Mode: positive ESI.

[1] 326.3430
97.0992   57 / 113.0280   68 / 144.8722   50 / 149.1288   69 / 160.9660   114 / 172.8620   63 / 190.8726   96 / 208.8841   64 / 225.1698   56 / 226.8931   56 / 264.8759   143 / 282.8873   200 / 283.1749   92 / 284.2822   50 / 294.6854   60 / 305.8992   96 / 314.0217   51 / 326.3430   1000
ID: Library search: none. No confident formula. RT 9.7 min.

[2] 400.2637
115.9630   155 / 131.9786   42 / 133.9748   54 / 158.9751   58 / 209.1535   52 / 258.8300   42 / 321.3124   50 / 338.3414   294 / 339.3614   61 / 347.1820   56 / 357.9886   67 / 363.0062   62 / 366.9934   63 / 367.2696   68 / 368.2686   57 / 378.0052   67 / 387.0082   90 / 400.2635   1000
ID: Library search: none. No confident formula. RT 9.7 min.

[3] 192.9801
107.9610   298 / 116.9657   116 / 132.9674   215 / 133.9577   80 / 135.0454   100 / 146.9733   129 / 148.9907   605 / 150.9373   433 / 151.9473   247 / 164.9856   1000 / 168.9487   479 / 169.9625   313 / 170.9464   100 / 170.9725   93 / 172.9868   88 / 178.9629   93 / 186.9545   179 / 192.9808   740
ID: Likely inorganic or metal-containing ion. RT 9.7 min.

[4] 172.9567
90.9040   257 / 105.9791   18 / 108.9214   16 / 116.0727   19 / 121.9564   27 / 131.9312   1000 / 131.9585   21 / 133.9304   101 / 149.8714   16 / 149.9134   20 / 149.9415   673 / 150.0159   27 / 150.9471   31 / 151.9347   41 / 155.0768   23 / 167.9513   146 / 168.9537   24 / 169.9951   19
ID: Likely inorganic or metal-containing ion. RT 9.7 min.

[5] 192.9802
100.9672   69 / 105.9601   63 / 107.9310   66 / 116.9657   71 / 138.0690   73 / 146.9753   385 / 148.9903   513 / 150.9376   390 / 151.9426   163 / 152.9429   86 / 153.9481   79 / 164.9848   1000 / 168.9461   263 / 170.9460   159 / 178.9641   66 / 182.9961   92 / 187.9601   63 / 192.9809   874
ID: Likely inorganic or metal-containing ion. RT 9.7 min.

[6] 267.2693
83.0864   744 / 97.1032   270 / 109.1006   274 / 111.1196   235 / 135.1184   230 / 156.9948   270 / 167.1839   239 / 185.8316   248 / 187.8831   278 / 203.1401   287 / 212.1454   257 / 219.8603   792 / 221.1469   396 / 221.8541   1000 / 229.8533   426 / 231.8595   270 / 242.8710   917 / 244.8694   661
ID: Ion formula probably C18H35O+. A better scan would help confirm this. Much of the strong signal is not assigned to this ion. RT 9.7 min.

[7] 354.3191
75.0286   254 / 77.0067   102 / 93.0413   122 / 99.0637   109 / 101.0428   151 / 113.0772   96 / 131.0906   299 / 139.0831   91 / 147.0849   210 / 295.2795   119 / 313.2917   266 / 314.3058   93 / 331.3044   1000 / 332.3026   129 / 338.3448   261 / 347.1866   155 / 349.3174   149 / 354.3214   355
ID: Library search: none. No confident formula. RT 9.7 min.

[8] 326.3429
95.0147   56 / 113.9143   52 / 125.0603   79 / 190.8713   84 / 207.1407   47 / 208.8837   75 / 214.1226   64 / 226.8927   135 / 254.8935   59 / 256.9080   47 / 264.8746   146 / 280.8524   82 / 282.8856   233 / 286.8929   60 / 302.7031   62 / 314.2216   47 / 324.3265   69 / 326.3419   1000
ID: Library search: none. No confident formula. RT 9.7 min.

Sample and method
Mass spectrometer: maXis 4G
Run type: blank
Study: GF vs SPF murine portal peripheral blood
